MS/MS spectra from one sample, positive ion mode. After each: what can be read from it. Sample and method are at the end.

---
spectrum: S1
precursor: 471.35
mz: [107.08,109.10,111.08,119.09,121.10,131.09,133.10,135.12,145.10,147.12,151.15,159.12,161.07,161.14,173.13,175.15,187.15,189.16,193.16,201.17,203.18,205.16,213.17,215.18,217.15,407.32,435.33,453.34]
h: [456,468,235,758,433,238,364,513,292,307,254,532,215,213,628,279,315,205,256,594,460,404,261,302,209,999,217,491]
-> The ion is C30H47O4+. tR 244 s.

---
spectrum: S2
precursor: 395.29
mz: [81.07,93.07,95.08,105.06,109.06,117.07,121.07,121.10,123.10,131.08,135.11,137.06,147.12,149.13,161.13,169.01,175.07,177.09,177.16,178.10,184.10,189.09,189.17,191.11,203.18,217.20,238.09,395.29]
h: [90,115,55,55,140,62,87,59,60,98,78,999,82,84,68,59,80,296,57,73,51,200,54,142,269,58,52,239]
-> Tentative composition C27H39O2+. Class: Prenol lipids. tR 265 s.

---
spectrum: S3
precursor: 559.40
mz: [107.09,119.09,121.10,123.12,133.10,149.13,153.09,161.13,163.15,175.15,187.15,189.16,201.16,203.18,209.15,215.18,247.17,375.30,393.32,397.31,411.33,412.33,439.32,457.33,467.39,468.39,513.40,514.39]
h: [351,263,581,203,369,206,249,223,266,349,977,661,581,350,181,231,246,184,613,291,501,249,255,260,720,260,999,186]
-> Tentative composition C34H55O6+. tR 261 s.

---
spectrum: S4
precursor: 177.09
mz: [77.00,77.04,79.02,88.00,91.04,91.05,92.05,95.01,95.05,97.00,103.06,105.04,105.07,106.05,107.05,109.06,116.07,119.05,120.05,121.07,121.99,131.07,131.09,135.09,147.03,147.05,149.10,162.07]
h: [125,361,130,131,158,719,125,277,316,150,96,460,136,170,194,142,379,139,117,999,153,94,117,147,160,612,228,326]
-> Tentative composition C11H13O2+. tR 268 s.
Possible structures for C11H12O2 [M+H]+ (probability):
- 3-(4-methoxyphenyl)-2-methylprop-2-enal, COc1ccc(C=C(C)C=O)cc1 (24%)
- 7-Methoxy-3,4-dihydro-1(2H)-naphthalenone, COc1ccc2c(c1)C(=O)CCC2 (5%)
- 6-Methoxy-1-tetralone, COc1ccc2c(c1)CCCC2=O (5%)
- none of these (66%)

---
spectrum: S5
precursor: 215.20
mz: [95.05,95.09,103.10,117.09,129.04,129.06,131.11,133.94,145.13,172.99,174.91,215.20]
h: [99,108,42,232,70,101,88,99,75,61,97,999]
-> C13H27O2+; most likely C13H26O2 as [M+H]+. No structure assigned. tR 280 s.

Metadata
Acquired on: Maxis II HD Bruker q-TOF
Run details: run type: standard
Project: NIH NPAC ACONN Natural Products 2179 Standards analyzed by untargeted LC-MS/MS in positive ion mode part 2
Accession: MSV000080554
